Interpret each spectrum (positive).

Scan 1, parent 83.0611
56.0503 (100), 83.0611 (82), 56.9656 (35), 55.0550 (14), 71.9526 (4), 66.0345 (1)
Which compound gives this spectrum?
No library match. No confident formula. Losses from the precursor: HCN to 56.0503. Low-mass fragments fit 56.0503 C3H6N+, 55.0550 C4H7+. Observed at 17.1 min.

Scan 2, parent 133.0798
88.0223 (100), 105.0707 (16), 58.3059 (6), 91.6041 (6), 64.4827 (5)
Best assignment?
C5H13N2S+; most likely C5H12N2S as [M+H]+. No structure assigned. Likely class: Thioureas. Observed at 17.1 min.
Candidates for C5H12N2S [M+H]+, with the chance of each: 0.43 Tetramethylthiourea, CN(C)C(=S)N(C)C; 0.57 something else
Fragment ions: m/z 88.0223 C3H6NS+ (C2H7N lost)

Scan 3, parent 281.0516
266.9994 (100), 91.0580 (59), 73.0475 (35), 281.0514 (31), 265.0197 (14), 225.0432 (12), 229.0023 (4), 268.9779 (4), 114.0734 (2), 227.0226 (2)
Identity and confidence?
Reads as siloxane background ion. Observed at 18.0 min.

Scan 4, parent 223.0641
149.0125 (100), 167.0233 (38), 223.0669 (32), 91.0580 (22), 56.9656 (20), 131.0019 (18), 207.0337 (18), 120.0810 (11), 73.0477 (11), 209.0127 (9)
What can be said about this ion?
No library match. No confident formula. Low-mass fragments fit 120.0810 C8H10N+. Observed at 17.1 min.

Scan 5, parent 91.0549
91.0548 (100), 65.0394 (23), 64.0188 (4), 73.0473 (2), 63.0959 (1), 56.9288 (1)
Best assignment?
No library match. No confident formula. Low-mass fragments fit 65.0394 C5H5+. Observed at 17.4 min.

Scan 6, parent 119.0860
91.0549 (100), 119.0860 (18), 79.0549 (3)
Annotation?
Best ion formula, uncertain: C9H11+. Observed at 17.4 min.
Candidates for C9H12O [M+H-H2O]+, with the chance of each: 0.30 2-Phenyl-2-propanol, CC(C)(O)c1ccccc1; 0.70 something else
Fragment ions: m/z 119.0860 C9H11+ precursor; m/z 91.0549 C7H7+ (C2H4 lost)

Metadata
MS platform: Q Exactive HF
Extract: 80% methanol
Run type: medium control
Medium: LB
Treatment: CutA protein flow injection
Study: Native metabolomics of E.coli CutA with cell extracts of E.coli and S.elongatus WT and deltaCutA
